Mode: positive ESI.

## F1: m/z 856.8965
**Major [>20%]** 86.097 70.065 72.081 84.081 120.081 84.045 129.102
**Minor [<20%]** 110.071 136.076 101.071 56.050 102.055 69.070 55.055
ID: Low-mass fragments fit 120.081 C8H10N+, 86.097 C5H12N+, 84.081 C5H10N+, 72.081 C4H10N+, 70.065 C4H8N+. No formula scored well. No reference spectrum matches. tR 303 s.

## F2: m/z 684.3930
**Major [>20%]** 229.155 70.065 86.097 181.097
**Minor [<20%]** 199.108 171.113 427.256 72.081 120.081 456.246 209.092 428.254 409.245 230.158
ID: Likely formula C31H53N7O10 ([M+H]+, ion C31H54N7O10+). This scan alone may not settle the call. tR 192 s.

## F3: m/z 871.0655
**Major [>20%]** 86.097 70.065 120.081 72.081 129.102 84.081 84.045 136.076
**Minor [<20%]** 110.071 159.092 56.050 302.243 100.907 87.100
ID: Low-mass fragments fit 129.102 C6H13N2O+, 120.081 C8H10N+, 86.097 C5H12N+, 72.081 C4H10N+, 70.065 C4H8N+. No formula scored well. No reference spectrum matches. tR 339 s.

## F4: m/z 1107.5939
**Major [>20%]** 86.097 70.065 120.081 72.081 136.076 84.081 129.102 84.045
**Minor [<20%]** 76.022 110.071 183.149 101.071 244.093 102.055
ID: Low-mass fragments fit 136.076 C8H10NO+, 120.081 C8H10N+, 86.097 C5H12N+, 72.081 C4H10N+, 70.065 C4H8N+. No formula scored well. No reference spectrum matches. tR 332 s.

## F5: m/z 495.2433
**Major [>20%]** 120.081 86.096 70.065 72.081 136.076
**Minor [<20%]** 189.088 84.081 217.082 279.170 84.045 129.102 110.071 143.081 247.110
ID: Best ion formula, uncertain: C23H35N4O8+. tR 178 s.

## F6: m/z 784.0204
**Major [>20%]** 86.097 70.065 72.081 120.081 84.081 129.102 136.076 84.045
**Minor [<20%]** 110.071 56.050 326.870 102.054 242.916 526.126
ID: Low-mass fragments fit 120.081 C8H10N+, 86.097 C5H12N+, 84.081 C5H10N+, 72.081 C4H10N+, 70.065 C4H8N+. No formula scored well. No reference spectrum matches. tR 251 s.

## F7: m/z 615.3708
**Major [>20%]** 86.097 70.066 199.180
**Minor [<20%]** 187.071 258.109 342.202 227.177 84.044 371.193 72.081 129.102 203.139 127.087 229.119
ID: Best ion formula, uncertain: C28H51N6O9+. tR 182 s.

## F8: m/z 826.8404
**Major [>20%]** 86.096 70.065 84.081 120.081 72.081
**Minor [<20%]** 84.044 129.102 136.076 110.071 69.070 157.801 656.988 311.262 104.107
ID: Low-mass fragments fit 120.081 C8H10N+, 86.096 C5H12N+, 84.081 C5H10N+, 72.081 C4H10N+, 70.065 C4H8N+. No formula scored well. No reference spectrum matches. tR 350 s.

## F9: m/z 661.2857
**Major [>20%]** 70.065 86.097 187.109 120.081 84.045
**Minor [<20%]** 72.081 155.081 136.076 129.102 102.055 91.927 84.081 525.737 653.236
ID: Low-mass fragments fit 120.081 C8H10N+, 86.097 C5H12N+, 84.045 C4H6NO+, 72.081 C4H10N+, 70.065 C4H8N+. No formula scored well. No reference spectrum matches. tR 164 s.

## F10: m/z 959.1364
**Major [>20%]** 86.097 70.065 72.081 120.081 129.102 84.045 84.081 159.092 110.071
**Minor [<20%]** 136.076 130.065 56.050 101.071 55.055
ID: Low-mass fragments fit 129.102 C6H13N2O+, 120.081 C8H10N+, 86.097 C5H12N+, 72.081 C4H10N+, 70.065 C4H8N+. No formula scored well. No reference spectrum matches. tR 308 s.

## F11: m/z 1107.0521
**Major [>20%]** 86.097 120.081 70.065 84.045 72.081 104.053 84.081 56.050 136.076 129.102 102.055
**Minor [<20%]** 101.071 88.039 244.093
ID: Low-mass fragments fit 120.081 C8H10N+, 86.097 C5H12N+, 84.045 C4H6NO+, 72.081 C4H10N+, 70.065 C4H8N+. No formula scored well. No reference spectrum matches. tR 288 s.

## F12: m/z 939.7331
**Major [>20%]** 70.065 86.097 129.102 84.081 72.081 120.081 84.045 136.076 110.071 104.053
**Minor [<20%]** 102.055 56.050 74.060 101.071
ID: Low-mass fragments fit 129.102 C6H13N2O+, 86.097 C5H12N+, 84.081 C5H10N+, 72.081 C4H10N+, 70.065 C4H8N+. No formula scored well. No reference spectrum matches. tR 261 s.

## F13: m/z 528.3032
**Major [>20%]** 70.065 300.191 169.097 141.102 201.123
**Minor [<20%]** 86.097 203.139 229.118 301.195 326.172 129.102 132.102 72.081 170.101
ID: Likely formula C24H41N5O8 ([M+H]+, ion C24H42N5O8+). tR 186 s.

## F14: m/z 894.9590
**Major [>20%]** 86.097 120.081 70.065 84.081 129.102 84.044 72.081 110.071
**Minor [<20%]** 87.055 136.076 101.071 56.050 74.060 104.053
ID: Low-mass fragments fit 129.102 C6H13N2O+, 120.081 C8H10N+, 86.097 C5H12N+, 84.081 C5H10N+, 70.065 C4H8N+. No formula scored well. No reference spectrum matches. tR 252 s.

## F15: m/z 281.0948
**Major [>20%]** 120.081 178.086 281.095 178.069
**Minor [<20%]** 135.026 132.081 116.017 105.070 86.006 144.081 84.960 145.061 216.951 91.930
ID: Low-mass fragments fit 144.081 C10H10N+, 132.081 C9H10N+, 120.081 C8H10N+, 105.070 C8H9+. Formula candidates: C13H17N2O3S+ (score 0.56, explains 79%). If right, neutral C13H16N2O3S, [M+H]+. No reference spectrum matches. tR 213 s.

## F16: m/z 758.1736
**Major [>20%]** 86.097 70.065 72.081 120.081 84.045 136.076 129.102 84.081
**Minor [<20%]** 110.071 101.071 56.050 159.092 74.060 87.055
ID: Low-mass fragments fit 120.081 C8H10N+, 86.097 C5H12N+, 84.045 C4H6NO+, 72.081 C4H10N+, 70.065 C4H8N+. Formula candidates: C26H36N3O23+ (score 0.14, explains 97%). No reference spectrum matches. tR 282 s.

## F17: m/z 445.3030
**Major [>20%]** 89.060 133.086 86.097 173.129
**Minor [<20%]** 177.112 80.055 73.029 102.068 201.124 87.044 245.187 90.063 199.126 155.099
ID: Best ion formula, uncertain: C21H41N4O6+. This scan alone may not settle the call. tR 204 s.

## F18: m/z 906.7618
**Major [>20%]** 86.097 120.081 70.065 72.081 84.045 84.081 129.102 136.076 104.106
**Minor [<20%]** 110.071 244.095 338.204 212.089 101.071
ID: Low-mass fragments fit 120.081 C8H10N+, 86.097 C5H12N+, 84.045 C4H6NO+, 72.081 C4H10N+, 70.065 C4H8N+. No formula scored well. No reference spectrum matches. tR 372 s.

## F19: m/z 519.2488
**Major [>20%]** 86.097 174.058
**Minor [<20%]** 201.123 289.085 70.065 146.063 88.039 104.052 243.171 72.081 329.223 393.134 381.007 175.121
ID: Low-mass fragments fit 88.039 C3H6NO2+, 86.097 C5H12N+, 72.081 C4H10N+, 70.065 C4H8N+. No formula scored well. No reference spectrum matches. tR 217 s.

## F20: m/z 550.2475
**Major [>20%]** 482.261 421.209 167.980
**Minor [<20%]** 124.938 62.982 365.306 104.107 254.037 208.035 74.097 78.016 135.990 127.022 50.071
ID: Low-mass fragments fit 104.107 C5H14NO+, 74.097 C4H12N+. No formula scored well. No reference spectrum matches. tR 382 s.

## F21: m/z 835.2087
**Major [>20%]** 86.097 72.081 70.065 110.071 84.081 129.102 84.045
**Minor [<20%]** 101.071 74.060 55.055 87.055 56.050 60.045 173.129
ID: Low-mass fragments fit 110.071 C5H8N3+, 86.097 C5H12N+, 84.081 C5H10N+, 72.081 C4H10N+, 70.065 C4H8N+. No formula scored well. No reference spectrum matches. tR 207 s.

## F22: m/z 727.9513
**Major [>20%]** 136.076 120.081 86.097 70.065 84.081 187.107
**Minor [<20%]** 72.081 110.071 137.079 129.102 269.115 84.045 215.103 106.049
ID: Low-mass fragments fit 136.076 C8H10NO+, 120.081 C8H10N+, 86.097 C5H12N+, 84.081 C5H10N+, 70.065 C4H8N+. No formula scored well. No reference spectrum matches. tR 250 s.

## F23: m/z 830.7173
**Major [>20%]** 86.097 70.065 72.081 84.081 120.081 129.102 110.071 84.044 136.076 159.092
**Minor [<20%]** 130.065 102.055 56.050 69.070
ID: Low-mass fragments fit 120.081 C8H10N+, 86.097 C5H12N+, 84.081 C5H10N+, 72.081 C4H10N+, 70.065 C4H8N+. No formula scored well. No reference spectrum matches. tR 268 s.

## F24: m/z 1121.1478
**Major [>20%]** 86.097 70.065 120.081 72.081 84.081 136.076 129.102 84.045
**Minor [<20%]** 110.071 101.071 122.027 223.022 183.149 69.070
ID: Low-mass fragments fit 120.081 C8H10N+, 86.097 C5H12N+, 84.081 C5H10N+, 72.081 C4H10N+, 70.065 C4H8N+. No formula scored well. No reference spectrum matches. tR 298 s.

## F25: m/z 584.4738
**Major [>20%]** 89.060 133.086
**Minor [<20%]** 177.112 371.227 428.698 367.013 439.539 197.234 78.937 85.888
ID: [M+NH4]+ of C30H62O9; a weak lead is CCCCCCCCCCCCCCOCCOCCOCCOCCOCCOCCOCCOCCO or something close to it. tR 464 s.
Structure candidates for C30H62O9 [M+NH4]+, most likely first: 0.60 CCCCCCCCCCCCCCOCCOCCOCCOCCOCCOCCOCCOCCO; 0.40 none of these

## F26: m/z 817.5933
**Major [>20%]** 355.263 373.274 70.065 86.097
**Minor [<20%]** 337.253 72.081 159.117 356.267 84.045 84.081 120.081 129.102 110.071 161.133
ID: Low-mass fragments fit 159.117 C12H15+, 86.097 C5H12N+, 84.045 C4H6NO+, 72.081 C4H10N+, 70.065 C4H8N+. No formula scored well. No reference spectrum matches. tR 270 s.
